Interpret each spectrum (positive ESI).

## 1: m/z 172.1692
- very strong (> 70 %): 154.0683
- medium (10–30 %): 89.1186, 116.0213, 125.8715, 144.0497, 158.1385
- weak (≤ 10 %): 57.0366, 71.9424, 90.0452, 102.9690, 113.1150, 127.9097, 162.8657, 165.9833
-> Best ion formula, uncertain: C10H22NO+. Some main peaks are unassigned, so the spectrum may be mixed. Eluted at 17.1 min. CE 35.

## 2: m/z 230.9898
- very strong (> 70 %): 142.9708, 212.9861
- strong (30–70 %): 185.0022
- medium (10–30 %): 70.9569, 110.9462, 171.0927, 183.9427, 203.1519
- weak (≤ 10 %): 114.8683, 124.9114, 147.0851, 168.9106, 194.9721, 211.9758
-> Reads as inorganic or metal-containing ion. Eluted at 16.5 min. CE 35.

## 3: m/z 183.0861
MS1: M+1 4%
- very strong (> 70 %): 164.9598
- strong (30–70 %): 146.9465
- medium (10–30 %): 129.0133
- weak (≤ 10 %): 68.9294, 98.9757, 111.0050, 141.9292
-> Best ion formula, uncertain: C6H15O6+. Some main peaks are unassigned, so the spectrum may be mixed. Eluted at 16.9 min. CE 35.

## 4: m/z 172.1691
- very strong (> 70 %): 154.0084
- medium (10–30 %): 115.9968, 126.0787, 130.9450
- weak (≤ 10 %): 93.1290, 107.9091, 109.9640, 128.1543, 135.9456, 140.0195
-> Best ion formula, uncertain: C10H22NO+. Some main peaks are unassigned, so the spectrum may be mixed. Eluted at 17.0 min. CE 35.

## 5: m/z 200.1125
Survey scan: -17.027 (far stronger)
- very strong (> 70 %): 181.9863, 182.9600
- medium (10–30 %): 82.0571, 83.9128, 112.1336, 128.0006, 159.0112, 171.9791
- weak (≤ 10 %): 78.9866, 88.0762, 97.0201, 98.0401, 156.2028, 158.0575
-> Unassigned. Eluted at 17.2 min. CE 35.

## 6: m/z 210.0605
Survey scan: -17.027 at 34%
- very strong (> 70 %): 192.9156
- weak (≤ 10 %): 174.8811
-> Composition C6H12NO7+; not identified further. A better scan would help confirm this. Some main peaks are unassigned, so the spectrum may be mixed. Eluted at 17.5 min. CE 35.

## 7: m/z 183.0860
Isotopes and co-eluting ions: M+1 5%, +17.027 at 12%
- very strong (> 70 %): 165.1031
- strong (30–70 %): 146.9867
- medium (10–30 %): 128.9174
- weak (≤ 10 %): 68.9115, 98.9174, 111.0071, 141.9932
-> Best ion formula, uncertain: C6H15O6+. Some main peaks are unassigned, so the spectrum may be mixed. Eluted at 17.4 min. CE 35.

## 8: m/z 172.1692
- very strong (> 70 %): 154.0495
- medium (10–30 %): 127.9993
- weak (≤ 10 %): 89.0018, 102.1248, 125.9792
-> Best ion formula, uncertain: C10H22NO+. A better scan would help confirm this. Some main peaks are unassigned, so the spectrum may be mixed. Eluted at 16.5 min. CE 35.

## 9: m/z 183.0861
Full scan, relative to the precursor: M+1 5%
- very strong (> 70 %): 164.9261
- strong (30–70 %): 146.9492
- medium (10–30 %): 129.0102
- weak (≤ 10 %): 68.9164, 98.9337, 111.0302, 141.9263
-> Reads as inorganic or metal-containing ion. A better scan would help confirm this. Eluted at 16.0 min. CE 35.

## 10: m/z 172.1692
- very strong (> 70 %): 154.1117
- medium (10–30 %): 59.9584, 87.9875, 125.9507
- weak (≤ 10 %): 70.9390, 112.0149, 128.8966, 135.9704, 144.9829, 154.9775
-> Best ion formula, uncertain: C10H22NO+. Some main peaks are unassigned, so the spectrum may be mixed. Eluted at 16.4 min. CE 35.

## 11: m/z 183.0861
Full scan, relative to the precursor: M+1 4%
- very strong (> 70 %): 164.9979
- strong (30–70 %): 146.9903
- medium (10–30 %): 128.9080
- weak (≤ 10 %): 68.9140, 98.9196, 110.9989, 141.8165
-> Best ion formula, uncertain: C6H15O6+. Some main peaks are unassigned, so the spectrum may be mixed. Eluted at 17.3 min. CE 35.

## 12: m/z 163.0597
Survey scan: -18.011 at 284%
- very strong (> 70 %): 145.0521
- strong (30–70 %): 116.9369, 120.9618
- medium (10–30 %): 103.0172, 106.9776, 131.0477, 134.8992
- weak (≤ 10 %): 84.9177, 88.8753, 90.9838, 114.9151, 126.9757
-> Best ion formula, uncertain: C6H11O5+. Some main peaks are unassigned, so the spectrum may be mixed. Eluted at 17.5 min. CE 35.

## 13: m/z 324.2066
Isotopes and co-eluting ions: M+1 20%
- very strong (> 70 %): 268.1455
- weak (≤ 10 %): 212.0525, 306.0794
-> Tentative formulas, best first: C20H26N3O+, score 0.89. The first would be C20H25N3O as [M+H]+. Eluted at 17.0 min. CE 35.

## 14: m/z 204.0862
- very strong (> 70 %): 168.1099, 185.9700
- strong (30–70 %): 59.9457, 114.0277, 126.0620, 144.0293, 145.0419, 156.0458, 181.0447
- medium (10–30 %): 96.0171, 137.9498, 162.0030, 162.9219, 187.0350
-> Neutral losses: HCl to 168.1099. Eluted at 15.9 min. CE 35.

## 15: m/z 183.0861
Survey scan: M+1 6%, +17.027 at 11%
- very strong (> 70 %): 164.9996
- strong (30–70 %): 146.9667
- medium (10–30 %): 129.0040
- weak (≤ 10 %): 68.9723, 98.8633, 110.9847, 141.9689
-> Reads as inorganic or metal-containing ion. A better scan would help confirm this. Eluted at 16.0 min. CE 35.

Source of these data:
Listed for the study as a whole: Petroselinum crispum, blank sample
Instrument: LTQ-FT (Thermo Fisher Scientific)
This injection: treatment: greenhouse grown, 15N labeled; organism: Petroselinum crispum; cultivar: Paramount; tissue: shoot
Title: LC-MS analysis of parsley
Accession: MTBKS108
